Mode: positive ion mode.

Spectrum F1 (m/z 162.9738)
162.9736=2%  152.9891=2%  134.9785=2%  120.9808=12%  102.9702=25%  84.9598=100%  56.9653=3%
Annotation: Reads as inorganic or metal-containing ion. Estimated probability 0.80. Elutes at 32 s.

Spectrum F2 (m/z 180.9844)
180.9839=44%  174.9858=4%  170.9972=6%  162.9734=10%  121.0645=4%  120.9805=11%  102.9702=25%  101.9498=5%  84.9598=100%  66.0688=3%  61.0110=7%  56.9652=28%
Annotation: Reads as inorganic or metal-containing ion. Estimated probability 0.80. Elutes at 33 s.

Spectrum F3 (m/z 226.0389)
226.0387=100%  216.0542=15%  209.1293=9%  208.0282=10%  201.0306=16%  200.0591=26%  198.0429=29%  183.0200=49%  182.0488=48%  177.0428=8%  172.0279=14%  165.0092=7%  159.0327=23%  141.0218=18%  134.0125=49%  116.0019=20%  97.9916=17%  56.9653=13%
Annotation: Mass differences fit H2O to 208.0282, CO to 198.0429, CO2 to 182.0488. Elutes at 34 s.

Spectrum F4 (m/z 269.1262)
269.1264=31%(C14H18N2NaO2+ precursor)  210.0524=100%(C11H9NNaO2+ (loss of C3H9N))  182.0574=74%(C10H9NNaO+ (loss of C4H9NO))  66.8958=4%
Annotation: Likely formula C14H18N2O2 ([M+Na]+, ion C14H18N2NaO2+). Estimated probability 0.86. Elutes at 43 s.
Ranked candidates for C14H18N2O2 [M+Na]+: 18% Quinterenol, CC(C)NCC(O)c1ccc(O)c2ncccc12; 82% none of these

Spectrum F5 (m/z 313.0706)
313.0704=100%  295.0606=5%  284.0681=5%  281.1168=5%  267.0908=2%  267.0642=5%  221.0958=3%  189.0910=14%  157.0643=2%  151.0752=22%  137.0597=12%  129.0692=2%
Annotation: Ion formula C17H13O6+; adduct and structure open. Elutes at 62 s.

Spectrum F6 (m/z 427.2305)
427.2300=100%(C20H36NaO8+ precursor)  391.2614=3%  243.1208=21%(C10H20NaO5+)  207.0989=15%(C10H16NaO3+)  189.8050=3%  97.0396=3%  91.8664=4%  54.9784=2%(NaO2+)
Annotation: Tentative composition C20H36NaO8+. Estimated probability 0.77. Elutes at 76 s.

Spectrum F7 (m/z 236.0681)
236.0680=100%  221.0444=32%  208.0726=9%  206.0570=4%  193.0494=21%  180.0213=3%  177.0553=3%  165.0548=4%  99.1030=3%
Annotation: Ranked ion formulas (unconfirmed): C8H15NO5P+ (93% of fragment height). The first would be C8H14NO5P as [M+H]+. Under C8H15NO5P+: fragment formulas: 208.0726 C7H15NO4P+, 206.0570 C7H13NO4P+. Mass differences fit CO to 208.0726, CH2O to 206.0570. Elutes at 110 s.

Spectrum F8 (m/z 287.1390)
287.1389=100%(C16H19N2O3+ precursor)  270.1129=11%(C16H16NO3+ (loss of NH3))  269.0803=4%  264.8403=2%  258.0535=2%  241.0479=2%  230.0683=11%(C12H10N2O3+•)  229.0614=2%(C12H9N2O3+ (loss of C4H10))  210.9763=2%  204.0656=20%(C11H10NO3+ (loss of C5H9N))  203.0327=2%  202.0263=2%  173.0600=3%(C11H9O2+)  153.0182=2%  119.9034=2%  57.9762=2%  57.0704=3%(C4H9+)
Annotation: Likely formula C16H18N2O3 ([M+H]+, ion C16H19N2O3+). Estimated probability 0.83. Elutes at 127 s.
Ranked candidates for C16H18N2O3 [M+H]+: 8% Quinolactacin C, CCC(C)C1(O)NC(=O)c2c1n(C)c1ccccc1c2=O; 5% Quinolactacin D1/D2, CC(C)CC1(O)NC(=O)c2c1n(C)c1ccccc1c2=O; 87% none of these

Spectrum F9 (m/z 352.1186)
352.1170=100%(C20H18NO5+ precursor)  350.1379=8%  337.1300=8%  336.1241=10%  334.1077=8%(C20H16NO4+ (loss of H2O))  322.1437=5%  322.1083=3%(C19H16NO4+ (loss of CH2O))  321.1080=3%  320.0916=6%(C19H14NO4+ (loss of CH4O))  306.0877=5%(C19H14O4+•)  294.1486=6%  290.0935=22%(C19H14O3+•)  204.1020=6%(C12H14NO2+)  190.0861=33%(C11H12NO2+)  188.0702=7%(C11H10NO2+)  176.0704=4%(C10H10NO2+)  165.0908=4%(C10H13O2+)  151.0755=3%(C9H11O2+)
Annotation: Tentative composition C20H18NO5+. This scan alone may not settle the call. Estimated probability 0.75. Elutes at 141 s.

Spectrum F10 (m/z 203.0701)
203.0703=100%(C12H11O3+ precursor)  175.0389=71%(C10H7O3+ (loss of C2H4))  172.0710=5%  147.0802=2%  147.0437=6%(C9H7O2+ (loss of C3H4O))  91.0542=3%
Annotation: Tentative composition C12H11O3+. This spectrum alone may not be enough to confirm it. Estimated probability 0.74. Elutes at 142 s.
Ranked candidates for C12H10O3 [M+H]+: 22% 7-hydroxy-8-prop-2-enylchromen-2-one, C=CCc1c(O)ccc2ccc(=O)oc12; 4% 8-methyl-8,9-dihydrofuro[2,3-h]chromen-2-one, CC1Cc2c(ccc3ccc(=O)oc23)O1; 3% 6-hydroxy-5-prop-2-enylchromen-4-one, C=CCc1c(O)ccc2occc(=O)c12; 3% 6-hydroxy-5-prop-2-enylchromen-2-one, C=CCc1c(O)ccc2oc(=O)ccc12; 3% 7-allyloxycoumarin, C=CCOc1ccc2ccc(=O)oc2c1; 65% none of these

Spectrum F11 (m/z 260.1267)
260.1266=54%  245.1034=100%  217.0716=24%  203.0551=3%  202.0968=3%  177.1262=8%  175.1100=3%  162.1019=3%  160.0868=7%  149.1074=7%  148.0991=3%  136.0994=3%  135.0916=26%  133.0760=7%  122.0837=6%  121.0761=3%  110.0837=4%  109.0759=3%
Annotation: Fragments with one fitting formula: 149.1074 C9H13N2+, 135.0916 C8H11N2+. Elutes at 146 s.

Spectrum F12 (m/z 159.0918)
159.0916=100%(C10H11N2+ precursor)  142.0650=9%(C10H8N+ (loss of NH3))  132.0807=54%(C9H10N+ (loss of HCN))  131.0856=2%  130.0651=10%(C9H8N+ (loss of CH3N))  117.0572=2%  115.0541=2%(C9H7+ (loss of CH4N2))  90.9766=2%
Annotation: Likely formula C10H10N2 ([M+H]+, ion C10H11N2+). Estimated probability 0.81. Elutes at 173 s.
Ranked candidates for C10H10N2 [M+H]+: 15% 1,2,3,4-tetrahydropyrrolo[2,3-b]indole, c1ccc2c3c([nH]c2c1)NCC3; 85% none of these

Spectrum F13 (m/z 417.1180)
399.1087=10%(C21H19O8+ (loss of H2O))  381.0961=81%(C21H17O7+ (loss of 2 H2O))  363.0862=67%(C21H15O6+ (loss of 3 H2O))  337.0703=100%(C19H13O6+ (loss of C2H8O3))  335.0916=13%(C20H15O5+ (loss of CH6O4))  321.0758=6%(C19H13O5+ (loss of C2H8O4))  313.0705=84%(C17H13O6+)  311.0920=5%(C18H15O5+)  309.0757=30%(C18H13O5+)  295.0605=12%(C17H11O5+)  283.0596=54%(C16H11O5+)  271.0587=6%  139.1103=3%  121.0280=7%(C7H5O2+)  83.1008=3%  69.0337=13%(C4H5O+)
Annotation: Tentatively CC1OC(c2c(O)cc3oc(-c4ccc(O)cc4)cc(=O)c3c2O)C(O)C(O)C1O or a related isomer (C21H20O9, [M+H]+). Estimated probability 0.52. Elutes at 184 s.
Ranked candidates for C21H20O9 [M+H]+: 35% CC1OC(c2c(O)cc3oc(-c4ccc(O)cc4)cc(=O)c3c2O)C(O)C(O)C1O; 65% none of these

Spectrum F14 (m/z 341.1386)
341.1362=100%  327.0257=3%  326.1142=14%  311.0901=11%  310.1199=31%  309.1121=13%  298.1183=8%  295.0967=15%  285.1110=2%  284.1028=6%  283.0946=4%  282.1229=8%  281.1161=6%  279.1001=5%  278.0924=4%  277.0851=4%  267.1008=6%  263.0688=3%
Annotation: Ranked ion formulas (unconfirmed): C20H21O5+ (45% of fragment height). Under C20H21O5+: main product ions: 309.1121 C19H17O4+, 295.0967 C18H15O4+, 277.0851 C18H13O3+, 267.1008 C17H15O3+. Mass differences fit CH4O to 309.1121, C2H6O to 295.0967. Elutes at 185 s.

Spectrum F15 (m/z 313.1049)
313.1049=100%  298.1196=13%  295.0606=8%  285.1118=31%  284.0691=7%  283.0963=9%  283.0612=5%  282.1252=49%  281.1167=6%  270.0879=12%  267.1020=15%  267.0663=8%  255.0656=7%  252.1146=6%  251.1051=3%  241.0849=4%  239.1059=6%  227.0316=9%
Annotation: Tentative composition C16H18NaO5+. This scan alone may not settle the call. Elutes at 185 s.

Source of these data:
Instrument: Q Exactive
Study design: Benchmarking dataset of NIH natural product library plates pooled and run on a Q Exactive. Runs vary in in-source fragmentation energy and MS2 collision energy. No biological groups are compared.
Run type: standard
Material: NIH natural products library pooled plates 8, 10, 18, 20, 28
Method: ddMS2 collision energy 30 eV with in-source fragmentation
Data set: IIN - Benchmarking dataset - NIH Natural Products - Dilutions and in-source fragmentation experiments
